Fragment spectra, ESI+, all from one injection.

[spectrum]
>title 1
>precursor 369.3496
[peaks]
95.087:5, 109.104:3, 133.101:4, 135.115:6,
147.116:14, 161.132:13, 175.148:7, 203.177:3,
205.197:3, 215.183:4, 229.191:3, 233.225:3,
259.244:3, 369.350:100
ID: Composition C27H45+; not identified further. A better scan would help confirm this. RT = 13.2 min

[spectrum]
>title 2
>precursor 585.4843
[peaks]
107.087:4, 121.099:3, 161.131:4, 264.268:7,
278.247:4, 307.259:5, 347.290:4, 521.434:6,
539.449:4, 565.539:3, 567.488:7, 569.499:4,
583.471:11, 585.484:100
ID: Tentative composition C38H65O4+. A better scan would help confirm this. RT = 13.3 min

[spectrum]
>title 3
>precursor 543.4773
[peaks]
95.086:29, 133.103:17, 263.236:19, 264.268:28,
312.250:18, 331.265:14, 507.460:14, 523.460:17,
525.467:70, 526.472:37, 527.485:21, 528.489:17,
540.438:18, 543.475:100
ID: Tentative composition C36H63O3+. RT = 13.2 min

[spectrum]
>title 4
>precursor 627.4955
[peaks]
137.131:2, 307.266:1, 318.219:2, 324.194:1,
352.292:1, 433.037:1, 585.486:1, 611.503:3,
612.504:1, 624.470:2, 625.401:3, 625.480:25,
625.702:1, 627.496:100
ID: Tentative composition C40H67O5+. A better scan would help confirm this. RT = 13.1 min

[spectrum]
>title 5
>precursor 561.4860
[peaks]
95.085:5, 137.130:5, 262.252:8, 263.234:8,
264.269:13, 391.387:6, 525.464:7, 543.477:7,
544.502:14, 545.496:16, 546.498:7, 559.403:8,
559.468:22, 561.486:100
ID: Composition C34H66NaO4+; not identified further. This ion alone may not settle the call. RT = 13.2 min

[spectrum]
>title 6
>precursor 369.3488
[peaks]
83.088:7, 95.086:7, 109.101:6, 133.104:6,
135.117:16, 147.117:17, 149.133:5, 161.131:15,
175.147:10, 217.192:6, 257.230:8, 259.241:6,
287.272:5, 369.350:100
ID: Composition C27H45+; not identified further. RT = 13.2 min

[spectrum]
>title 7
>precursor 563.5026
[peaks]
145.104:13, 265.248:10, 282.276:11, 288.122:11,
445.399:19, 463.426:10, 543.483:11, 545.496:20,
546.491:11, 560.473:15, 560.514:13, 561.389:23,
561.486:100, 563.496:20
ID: Tentative composition C36H67O4+. RT = 13.1 min

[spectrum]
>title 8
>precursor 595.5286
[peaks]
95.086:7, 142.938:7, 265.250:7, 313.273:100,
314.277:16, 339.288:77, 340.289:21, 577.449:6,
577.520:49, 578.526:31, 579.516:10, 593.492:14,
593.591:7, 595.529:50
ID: Tentative composition C37H71O5+. RT = 13.4 min.
Peak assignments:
- m/z 95.086 C7H11+
- m/z 313.273 C19H37O3+
- m/z 339.288 C21H39O3+
- m/z 577.520 C37H69O4+ (loss of H2O)
- m/z 595.529 C37H71O5+ precursor

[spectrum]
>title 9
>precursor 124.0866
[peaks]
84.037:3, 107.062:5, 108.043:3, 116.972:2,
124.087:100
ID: Composition C6H10N3+; not identified further. A better scan would help confirm this. RT = 13.3 min

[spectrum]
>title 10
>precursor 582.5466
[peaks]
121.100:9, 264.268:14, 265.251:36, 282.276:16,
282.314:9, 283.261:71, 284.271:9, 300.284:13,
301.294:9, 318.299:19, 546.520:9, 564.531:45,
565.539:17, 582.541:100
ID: Tentative composition C36H72NO4+. Confidence 0.57. RT = 13.4 min.
Peak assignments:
- m/z 264.268 C18H34N+
- m/z 265.251 C18H33O+
- m/z 282.314 C19H40N+
- m/z 283.261 C18H35O2+
- m/z 318.299 C18H40NO3+
- m/z 546.520 C36H68NO2+ (loss of 2 H2O)
- m/z 564.531 C36H70NO3+ (loss of H2O)
- m/z 582.541 C36H72NO4+ precursor

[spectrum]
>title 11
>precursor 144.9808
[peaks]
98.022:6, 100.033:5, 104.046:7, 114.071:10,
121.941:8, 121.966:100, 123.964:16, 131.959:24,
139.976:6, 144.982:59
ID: Likely inorganic or metal-containing ion. Confidence 0.80. RT = 13.3 min

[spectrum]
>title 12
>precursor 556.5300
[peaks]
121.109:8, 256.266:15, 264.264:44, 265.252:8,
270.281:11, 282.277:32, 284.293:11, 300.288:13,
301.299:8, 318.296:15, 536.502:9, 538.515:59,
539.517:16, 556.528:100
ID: Likely the lipid Cer 34:0;O3 (C34H69NO4, [M+H]+). Confidence 0.76. RT = 13.2 min.
Peak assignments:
- m/z 265.252 C18H33O+
- m/z 270.281 C17H36NO+
- m/z 282.277 C18H36NO+
- m/z 284.293 C18H38NO+
- m/z 300.288 C18H38NO2+
- m/z 538.515 C34H68NO3+ (loss of H2O)
- m/z 556.528 C34H70NO4+ precursor

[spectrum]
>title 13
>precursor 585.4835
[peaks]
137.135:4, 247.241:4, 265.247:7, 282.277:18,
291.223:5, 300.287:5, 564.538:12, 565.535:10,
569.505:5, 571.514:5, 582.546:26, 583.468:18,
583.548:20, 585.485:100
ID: Tentative composition C38H65O4+. A better scan would help confirm this. RT = 13.3 min

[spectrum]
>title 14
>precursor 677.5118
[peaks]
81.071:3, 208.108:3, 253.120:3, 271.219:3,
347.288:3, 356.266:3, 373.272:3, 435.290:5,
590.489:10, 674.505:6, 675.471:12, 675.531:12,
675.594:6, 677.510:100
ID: Composition C37H70N2NaO7+; not identified further. This ion alone may not settle the call. RT = 13.1 min

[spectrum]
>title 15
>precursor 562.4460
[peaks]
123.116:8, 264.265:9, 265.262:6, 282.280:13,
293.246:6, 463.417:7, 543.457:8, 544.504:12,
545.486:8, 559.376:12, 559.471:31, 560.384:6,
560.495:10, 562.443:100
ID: Tentative composition C34H60NO5+. RT = 13.2 min

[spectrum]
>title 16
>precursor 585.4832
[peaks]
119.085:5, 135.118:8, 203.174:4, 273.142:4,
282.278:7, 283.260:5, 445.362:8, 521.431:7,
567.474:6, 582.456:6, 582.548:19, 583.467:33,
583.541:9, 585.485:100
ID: Tentative composition C38H65O4+. A better scan would help confirm this. RT = 13.3 min

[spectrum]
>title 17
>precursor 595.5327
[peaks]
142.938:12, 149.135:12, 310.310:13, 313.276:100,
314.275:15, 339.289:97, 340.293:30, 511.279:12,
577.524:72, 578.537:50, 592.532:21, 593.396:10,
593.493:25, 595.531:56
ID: Composition C37H71O5+; not identified further. A better scan would help confirm this. RT = 13.4 min

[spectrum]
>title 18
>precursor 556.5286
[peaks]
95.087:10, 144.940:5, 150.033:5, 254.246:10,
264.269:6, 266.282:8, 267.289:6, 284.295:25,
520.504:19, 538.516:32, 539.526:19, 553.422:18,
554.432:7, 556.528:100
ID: Ion C34H70NO4+, likely [M+H]+ of C34H69NO4; structure open. Class: Sphingolipids. Confidence 0.90. RT = 13.1 min.
Peak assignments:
- m/z 254.246 C16H32NO+
- m/z 264.269 C18H34N+
- m/z 266.282 C18H36N+
- m/z 284.295 C18H38NO+
- m/z 520.504 C34H66NO2+ (loss of 2 H2O)
- m/z 538.516 C34H68NO3+ (loss of H2O)
- m/z 556.528 C34H70NO4+ precursor

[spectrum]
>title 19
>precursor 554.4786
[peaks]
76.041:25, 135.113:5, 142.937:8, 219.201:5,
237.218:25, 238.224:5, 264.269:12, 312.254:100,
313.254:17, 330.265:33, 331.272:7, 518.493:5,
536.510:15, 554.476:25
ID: Ion C33H64NO5+, likely [M+H]+ of C33H63NO5; structure open. A better scan would help confirm this. Confidence 0.77. RT = 13.4 min.
Peak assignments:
- m/z 264.269 C18H34N+
- m/z 312.254 C18H34NO3+
- m/z 330.265 C18H36NO4+
- m/z 554.476 C33H64NO5+ precursor
Candidates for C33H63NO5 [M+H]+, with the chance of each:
- Topostin B-553, CCCCCCCCCCCCCC(CC(=O)NCC(=O)O)OC(=O)CCCCCCCCCCCC(C)C, p=27%
- CC(C)CCCCCCCCCCCC(=O)OC(CCCCCCCCCCC(C)C)CC(=O)NCC(=O)O, p=4%
- 2-(9-tetradecanoyloxyheptadecanoylamino)acetic acid, CCCCCCCCCCCCCC(=O)OC(CCCCCCCC)CCCCCCCC(=O)NCC(=O)O, p=4%
- other, p=65%

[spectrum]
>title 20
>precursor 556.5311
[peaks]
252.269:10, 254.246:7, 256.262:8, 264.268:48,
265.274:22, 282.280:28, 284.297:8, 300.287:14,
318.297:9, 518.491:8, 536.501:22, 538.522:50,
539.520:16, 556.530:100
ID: Tentatively the lipid Cer 34:0;O3 (C34H69NO4, [M+H]+). Confidence 0.55. RT = 13.2 min.
Peak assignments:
- m/z 252.269 C17H34N+
- m/z 254.246 C16H32NO+
- m/z 256.262 C16H34NO+
- m/z 264.268 C18H34N+
- m/z 282.280 C18H36NO+
- m/z 300.287 C18H38NO2+
- m/z 318.297 C18H40NO3+
- m/z 538.522 C34H68NO3+ (loss of H2O)
- m/z 556.530 C34H70NO4+ precursor

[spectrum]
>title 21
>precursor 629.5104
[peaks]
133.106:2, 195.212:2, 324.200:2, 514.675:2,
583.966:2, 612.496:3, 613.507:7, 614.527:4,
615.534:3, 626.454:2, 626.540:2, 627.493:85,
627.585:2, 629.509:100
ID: Tentative composition C38H70NaO5+. This ion alone may not settle the call. RT = 13.3 min

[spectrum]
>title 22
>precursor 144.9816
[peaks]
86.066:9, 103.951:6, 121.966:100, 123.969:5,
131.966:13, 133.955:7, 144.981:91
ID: Likely inorganic or metal-containing ion. Confidence 0.80. RT = 13.3 min

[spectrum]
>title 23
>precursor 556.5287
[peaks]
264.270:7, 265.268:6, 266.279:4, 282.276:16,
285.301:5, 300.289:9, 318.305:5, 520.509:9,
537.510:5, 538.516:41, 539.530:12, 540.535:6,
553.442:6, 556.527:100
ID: Ion C34H70NO4+, likely [M+H]+ of C34H69NO4; structure open. Class: Sphingolipids. Confidence 0.99. RT = 13.2 min.
Peak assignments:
- m/z 264.270 C18H34N+
- m/z 300.289 C18H38NO2+
- m/z 520.509 C34H66NO2+ (loss of 2 H2O)
- m/z 538.516 C34H68NO3+ (loss of H2O)
- m/z 556.527 C34H70NO4+ precursor

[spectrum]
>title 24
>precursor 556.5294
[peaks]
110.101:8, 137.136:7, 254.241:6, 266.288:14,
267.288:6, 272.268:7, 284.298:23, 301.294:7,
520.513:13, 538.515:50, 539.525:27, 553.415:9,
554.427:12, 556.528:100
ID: Tentatively the lipid Cer 34:0;O3 (C34H69NO4, [M+H]+). RT = 13.1 min

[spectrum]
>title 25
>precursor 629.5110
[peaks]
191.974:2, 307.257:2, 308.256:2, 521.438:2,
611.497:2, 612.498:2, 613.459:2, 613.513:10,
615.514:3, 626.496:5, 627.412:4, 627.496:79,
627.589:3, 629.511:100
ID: Tentative composition C38H70NaO5+. This ion alone may not settle the call. RT = 13.4 min

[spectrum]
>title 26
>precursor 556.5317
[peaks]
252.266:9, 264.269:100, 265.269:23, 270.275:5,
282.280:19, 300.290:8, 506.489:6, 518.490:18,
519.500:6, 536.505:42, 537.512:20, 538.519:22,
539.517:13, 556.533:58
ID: Likely the lipid Cer 34:0;O3 (C34H69NO4, [M+H]+). Confidence 0.70. RT = 13.3 min.
Peak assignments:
- m/z 264.269 C18H34N+
- m/z 282.280 C18H36NO+
- m/z 300.290 C18H38NO2+
- m/z 506.489 C33H64NO2+ (loss of CH6O2)
- m/z 538.519 C34H68NO3+ (loss of H2O)
- m/z 556.533 C34H70NO4+ precursor

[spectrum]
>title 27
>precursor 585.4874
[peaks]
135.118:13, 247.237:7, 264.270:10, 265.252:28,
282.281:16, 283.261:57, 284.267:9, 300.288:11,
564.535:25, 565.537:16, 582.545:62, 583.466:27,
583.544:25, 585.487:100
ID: Tentative composition C38H65O4+. A better scan would help confirm this. RT = 13.3 min

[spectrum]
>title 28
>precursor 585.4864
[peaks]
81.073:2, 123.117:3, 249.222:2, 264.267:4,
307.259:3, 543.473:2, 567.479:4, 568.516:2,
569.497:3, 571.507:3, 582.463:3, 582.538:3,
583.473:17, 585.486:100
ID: Tentative composition C38H65O4+. RT = 13.3 min

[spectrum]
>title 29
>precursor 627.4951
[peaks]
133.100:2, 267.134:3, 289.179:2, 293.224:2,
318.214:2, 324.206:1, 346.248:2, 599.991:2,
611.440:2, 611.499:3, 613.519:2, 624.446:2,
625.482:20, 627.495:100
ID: Tentative composition C40H67O5+. A better scan would help confirm this. RT = 13.1 min

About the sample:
Organism: Mus musculus
MS platform: maXis
Preparation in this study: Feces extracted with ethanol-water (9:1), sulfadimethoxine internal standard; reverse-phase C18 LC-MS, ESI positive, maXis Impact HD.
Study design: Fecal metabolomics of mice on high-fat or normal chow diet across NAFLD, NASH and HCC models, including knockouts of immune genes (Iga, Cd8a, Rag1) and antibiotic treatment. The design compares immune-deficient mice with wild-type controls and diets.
This injection: material: feces; method: reverse phase C18, ESI positive, maXis Impact HD; health: NASH driven HCC, TGFbrko; strain: FVB; extract: ethanol-water (9:1); treatment: high-fat diet; time: 5 months; antibiotics: none
Project: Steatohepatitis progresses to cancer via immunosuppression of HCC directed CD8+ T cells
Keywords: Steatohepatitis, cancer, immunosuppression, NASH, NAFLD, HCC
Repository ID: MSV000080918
